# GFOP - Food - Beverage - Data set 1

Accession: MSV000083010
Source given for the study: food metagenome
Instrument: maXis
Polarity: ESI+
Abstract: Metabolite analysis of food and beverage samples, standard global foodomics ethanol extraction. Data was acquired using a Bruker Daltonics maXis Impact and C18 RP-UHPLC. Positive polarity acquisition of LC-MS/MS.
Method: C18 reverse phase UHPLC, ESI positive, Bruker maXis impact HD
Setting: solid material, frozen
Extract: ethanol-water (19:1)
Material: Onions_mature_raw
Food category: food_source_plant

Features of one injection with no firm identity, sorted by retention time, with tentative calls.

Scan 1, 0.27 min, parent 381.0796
110.0208 = 9 / 143.0181 = 2 / 156.0375 = 2 / 173.0287 = 3 /
174.0434 = 7 "C3H14NO3P2+" / 175.0453 = 2 / 182.0315 = 5 / 192.0531 = 7 /
200.0360 = 32 / 201.0421 = 3 / 202.0369 = 4 / 203.0522 = 100 /
204.0571 = 3 / 219.0341 = 2 / 236.0433 = 6 / 260.0425 = 11 /
261.0470 = 3 / 381.0799 = 29 "precursor"
Ion formula probably C13H23N2O5P2S+. Estimated probability 0.55.

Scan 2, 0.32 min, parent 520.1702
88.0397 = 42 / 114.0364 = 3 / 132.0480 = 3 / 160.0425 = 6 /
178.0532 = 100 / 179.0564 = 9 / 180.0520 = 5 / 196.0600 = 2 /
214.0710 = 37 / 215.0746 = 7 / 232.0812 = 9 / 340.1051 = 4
Low-mass fragments fit 88.0397 C3H6NO2+. No confident formula. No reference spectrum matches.

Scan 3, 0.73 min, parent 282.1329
91.0547 = 11 "C7H7+" / 119.0495 = 29 "C8H7O+" / 120.0778 = 5 / 132.9551 = 7 /
136.0527 = 7 / 137.0836 = 4 / 146.0963 = 12 "C10H12N+" / 151.0749 = 100 "C9H11O2+" /
152.0794 = 7 / 185.0077 = 5 / 192.0998 = 9
Ion C14H20NO5+, likely [M+H]+ of C14H19NO5; structure open. Estimated probability 0.72.
Ranked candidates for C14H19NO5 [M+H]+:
- COc1cc(CCNC(=O)CCCC(=O)O)ccc1O (in silico), p=0.13
- not listed, p=0.87

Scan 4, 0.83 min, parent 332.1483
105.0337 = 18 "C7H5O+" / 106.0371 = 3 / 149.0598 = 100 "C9H9O2+" / 150.0625 = 11
[M+NH4]+ of C18H18O5; probably Diethylene glycol dibenzoate, O=C(OCCOCCOC(=O)c1ccccc1)c1ccccc1 or a near isomer. Likely class: Benzene and substituted derivatives. Estimated probability 0.89.
Ranked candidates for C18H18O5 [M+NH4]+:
- Diethylene glycol dibenzoate, O=C(OCCOCCOC(=O)c1ccccc1)c1ccccc1, p=0.49
- not listed, p=0.51

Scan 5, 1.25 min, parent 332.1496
105.0333 = 23 "C7H5O+" / 149.0587 = 100 "C9H9O2+" / 150.0622 = 15
Ion formula probably C18H22NO5+. Another ion of the same compound would help confirm this. Estimated probability 0.84.

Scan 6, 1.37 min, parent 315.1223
105.0333 = 39 "C7H5O+" / 114.0528 = 4 / 136.9283 = 2 / 149.0597 = 100 "C9H9O2+" /
150.0627 = 14 / 180.0667 = 3 / 185.0898 = 4
[M+H]+ of C18H18O5; probably Diethylene glycol dibenzoate, O=C(OCCOCCOC(=O)c1ccccc1)c1ccccc1 or a near isomer. Estimated probability 0.89.
Ranked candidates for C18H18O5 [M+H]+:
- Diethylene glycol dibenzoate, O=C(OCCOCCOC(=O)c1ccccc1)c1ccccc1, p=0.42
- not listed, p=0.58

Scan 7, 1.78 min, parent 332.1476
105.0331 = 20 "C7H5O+" / 106.0378 = 2 / 149.0598 = 100 "C9H9O2+" / 150.0618 = 11 /
151.0692 = 2
[M+NH4]+ of C18H18O5; probably Diethylene glycol dibenzoate, O=C(OCCOCCOC(=O)c1ccccc1)c1ccccc1 or a near isomer. Likely class: Benzene and substituted derivatives. Estimated probability 0.89.
Ranked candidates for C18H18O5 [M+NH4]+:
- Diethylene glycol dibenzoate, O=C(OCCOCCOC(=O)c1ccccc1)c1ccccc1, p=0.49
- not listed, p=0.51

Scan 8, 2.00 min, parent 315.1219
105.0329 = 27 "C7H5O+" / 106.0350 = 4 / 136.0383 = 2 / 149.0597 = 100 "C9H9O2+" /
150.0624 = 13 / 164.0348 = 2
[M+H]+ of C18H18O5; probably Diethylene glycol dibenzoate, O=C(OCCOCCOC(=O)c1ccccc1)c1ccccc1 or a near isomer. Estimated probability 0.89.
Ranked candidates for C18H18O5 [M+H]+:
- Diethylene glycol dibenzoate, O=C(OCCOCCOC(=O)c1ccccc1)c1ccccc1, p=0.42
- not listed, p=0.58

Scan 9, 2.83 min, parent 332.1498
105.0345 = 15 "C7H5O+" / 149.0596 = 100 "C9H9O2+" / 150.0613 = 12
[M+NH4]+ of C18H18O5; probably Diethylene glycol dibenzoate, O=C(OCCOCCOC(=O)c1ccccc1)c1ccccc1 or a near isomer. Estimated probability 0.89.
Ranked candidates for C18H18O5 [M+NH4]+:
- Diethylene glycol dibenzoate, O=C(OCCOCCOC(=O)c1ccccc1)c1ccccc1, p=0.49
- not listed, p=0.51

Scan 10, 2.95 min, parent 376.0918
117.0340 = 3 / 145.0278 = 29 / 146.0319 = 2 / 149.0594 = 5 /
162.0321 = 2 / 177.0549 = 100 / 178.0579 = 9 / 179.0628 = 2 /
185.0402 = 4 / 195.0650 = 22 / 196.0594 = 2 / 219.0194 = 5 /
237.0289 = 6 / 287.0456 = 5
No confident formula. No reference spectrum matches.

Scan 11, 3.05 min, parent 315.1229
105.0344 = 29 "C7H5O+" / 106.0352 = 4 / 149.0595 = 100 "C9H9O2+" / 150.0629 = 10 /
177.0592 = 3 / 224.0929 = 3
Ion formula C18H19O5+; adduct and structure open. A better scan would help confirm this. Estimated probability 0.96.
Ranked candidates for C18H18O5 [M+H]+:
- Diethylene glycol dibenzoate, O=C(OCCOCCOC(=O)c1ccccc1)c1ccccc1, p=0.27
- not listed, p=0.73

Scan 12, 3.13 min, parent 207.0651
89.0397 = 15 / 91.0541 = 70 "C7H7+ benzyl/tropylium" / 117.0343 = 13 "C8H5O+" / 118.0406 = 37 "C8H6O+•" /
119.0482 = 68 "C8H7O+" / 121.0271 = 22 / 129.0436 = 13 / 132.0213 = 26 /
134.0364 = 18 "C8H6O2+•" / 135.0437 = 20 "C8H7O2+" / 136.0527 = 13 "C8H8O2+•" / 146.0353 = 16 "C9H6O2+•" /
147.0439 = 74 "C9H7O2+ coumaroyl acylium" / 149.0231 = 100 "C8H5O3+" / 150.0266 = 14 / 163.0376 = 14 /
164.0463 = 29 "C9H8O3+•" / 175.0396 = 17 "C10H7O3+" / 177.0179 = 15 "C9H5O4+" / 179.0690 = 18 /
181.0183 = 25 / 192.0419 = 32 "C10H8O4+•"
Likely Sinapic acid, COc1cc(C=CC(=O)O)cc(OC)c1O (C11H12O5, [M+H-H2O]+). Likely class: Cinnamic acids and derivatives. Estimated probability 0.81.
Ranked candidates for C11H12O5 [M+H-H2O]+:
- Sinapic acid, COc1cc(C=CC(=O)O)cc(OC)c1O, p=0.81
- not listed, p=0.19

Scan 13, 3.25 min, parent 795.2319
130.0502 = 19 / 150.0397 = 26 / 177.0338 = 12 / 209.1529 = 12 "C13H21O2+" /
225.0731 = 7 "C9H14NaO5+" / 236.0412 = 15 / 247.0566 = 27 / 253.0683 = 56 "C10H14NaO6+" /
254.0722 = 7 / 307.0798 = 17 "C13H16NaO7+" / 319.0858 = 8 / 382.1107 = 100 "C14H22O12+•" /
383.1168 = 10 / 404.0926 = 33 "C14H21NaO12+•" / 405.0995 = 7 "C14H22NaO12+" / 409.1112 = 90 "C17H22NaO10+" /
409.1855 = 19 "C21H29O8+" / 410.1130 = 19 / 411.2020 = 77 "C21H31O8+" / 412.2012 = 8 /
420.0603 = 8 / 438.0692 = 13
Ion formula probably C34H44NaO20+. Estimated probability 0.55.

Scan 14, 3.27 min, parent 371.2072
85.0298 = 4 / 95.0494 = 100 "C6H7O+" / 96.0530 = 5 / 97.0284 = 3 /
99.0452 = 16 / 111.0819 = 3 / 127.0397 = 5 "C6H7O3+" / 133.1016 = 12 "C10H13+" /
135.0789 = 2 / 137.0969 = 3 / 151.1116 = 3 / 153.0913 = 95 "C9H13O2+" /
154.0938 = 9 / 173.1302 = 5 / 175.0402 = 2 / 191.1439 = 4 "C13H19O+" /
209.1535 = 19 "C13H21O2+" / 210.1585 = 2
Ion C19H31O7+, likely [M+H]+ of C19H30O7; structure open. Estimated probability 0.85.

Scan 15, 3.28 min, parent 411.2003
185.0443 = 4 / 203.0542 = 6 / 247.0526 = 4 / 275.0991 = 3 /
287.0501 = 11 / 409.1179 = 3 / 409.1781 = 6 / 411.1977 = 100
Ion formula probably C19H32NaO8+. Another ion of the same compound would help confirm this.

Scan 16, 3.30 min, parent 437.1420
275.0884 = 100 "C13H16NaO5+" / 276.0927 = 13 / 277.1046 = 17 "C13H18NaO5+" / 283.0784 = 2 /
437.1419 = 21 "precursor"
Ion formula probably C19H26NaO10+. Estimated probability 0.84.

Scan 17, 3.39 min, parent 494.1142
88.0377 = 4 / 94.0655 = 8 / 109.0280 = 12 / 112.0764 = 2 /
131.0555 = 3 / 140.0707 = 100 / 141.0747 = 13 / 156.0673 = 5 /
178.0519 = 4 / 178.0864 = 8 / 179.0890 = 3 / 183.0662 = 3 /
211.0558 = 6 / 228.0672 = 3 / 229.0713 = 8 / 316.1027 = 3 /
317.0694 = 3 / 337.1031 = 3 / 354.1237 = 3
Low-mass fragments fit 140.0707 C7H10NO2+, 94.0655 C6H8N+. No confident formula. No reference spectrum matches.

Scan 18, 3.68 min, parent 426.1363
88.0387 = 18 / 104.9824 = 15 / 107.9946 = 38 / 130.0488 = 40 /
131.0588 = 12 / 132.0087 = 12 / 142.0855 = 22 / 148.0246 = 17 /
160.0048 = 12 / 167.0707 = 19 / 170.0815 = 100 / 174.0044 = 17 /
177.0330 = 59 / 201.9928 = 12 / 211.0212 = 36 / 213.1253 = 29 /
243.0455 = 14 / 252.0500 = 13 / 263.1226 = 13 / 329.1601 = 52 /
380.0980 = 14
Low-mass fragments fit 170.0815 C8H12NO3+, 167.0707 C9H11O3+, 88.0387 C3H6NO2+. No confident formula. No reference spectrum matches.

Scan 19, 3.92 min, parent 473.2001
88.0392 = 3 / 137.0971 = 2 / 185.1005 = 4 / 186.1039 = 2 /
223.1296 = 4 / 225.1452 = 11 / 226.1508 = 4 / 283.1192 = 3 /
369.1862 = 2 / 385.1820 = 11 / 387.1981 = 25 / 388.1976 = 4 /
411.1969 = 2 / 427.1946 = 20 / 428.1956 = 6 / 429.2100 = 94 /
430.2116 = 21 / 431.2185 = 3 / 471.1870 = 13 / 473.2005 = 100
Precursor loses CO2 to 429.2100, CH2O2 to 427.1946. No confident formula. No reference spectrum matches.

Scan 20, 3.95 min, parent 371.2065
85.0291 = 8 "C4H5O2+" / 97.0296 = 7 / 107.0844 = 9 / 109.0290 = 4 "C6H5O2+" /
109.0644 = 7 "C7H9O+" / 121.1009 = 15 "C9H13+" / 127.0382 = 6 "C6H7O3+" / 133.1004 = 40 "C10H13+" /
135.0793 = 14 / 137.0958 = 60 "C9H13O+" / 138.1020 = 5 / 145.0512 = 8 /
147.1151 = 6 / 149.0949 = 12 / 149.1321 = 18 "C11H17+" / 151.1115 = 26 "C10H15O+" /
165.1267 = 86 "C11H17O+" / 166.1307 = 10 / 173.1326 = 12 "C13H17+" / 191.1432 = 41 "C13H19O+" /
209.1537 = 100 "C13H21O2+" / 210.1564 = 10
Ion C19H31O7+, likely [M+H]+ of C19H30O7; structure open. Estimated probability 0.89.

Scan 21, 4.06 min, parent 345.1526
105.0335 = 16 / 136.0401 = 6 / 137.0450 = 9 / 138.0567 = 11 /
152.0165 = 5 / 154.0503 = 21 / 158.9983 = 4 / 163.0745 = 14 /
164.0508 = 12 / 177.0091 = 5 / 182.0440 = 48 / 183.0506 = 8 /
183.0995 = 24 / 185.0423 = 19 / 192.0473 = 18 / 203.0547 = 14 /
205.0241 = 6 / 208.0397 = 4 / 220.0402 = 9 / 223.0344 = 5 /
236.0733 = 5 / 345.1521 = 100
Precursor loses C6H10O5 to 183.0995. Low-mass fragments fit 154.0503 C7H8NO3+. No confident formula. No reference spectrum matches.

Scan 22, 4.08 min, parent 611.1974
85.0288 = 4 "C4H5O2+" / 129.0547 = 5 "C6H9O3+" / 153.0181 = 13 "C7H5O4+" / 171.0284 = 2 /
177.0554 = 7 "C10H9O3+" / 195.0292 = 6 "C9H7O5+" / 219.0276 = 2 / 263.0559 = 5 "C13H11O6+" /
301.9910 = 3 / 303.0864 = 100 "C16H15O6+" / 304.0894 = 17 / 305.0913 = 2 /
345.0987 = 2 / 395.2060 = 2
[M+H]+ of C28H34O15; a weak lead is Hesperidin, COc1ccc(C2CC(=O)c3c(O)cc(OC4OC(COC5OC(C)C(O)C(O)C5O)C(O)C(O)C4O)cc3O2)cc1O or something close to it. Likely class: Flavonoids. Estimated probability 0.52.
Ranked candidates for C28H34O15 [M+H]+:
- Hesperidin, COc1ccc(C2CC(=O)c3c(O)cc(OC4OC(COC5OC(C)C(O)C(O)C5O)C(O)C(O)C4O)cc3O2)cc1O, p=0.52
- Neohesperidin, COc1ccc(C2CC(=O)c3c(O)cc(OC4OC(CO)C(O)C(O)C4OC4OC(C)C(O)C(O)C4O)cc3O2)cc1O, p=0.15
- not listed, p=0.33
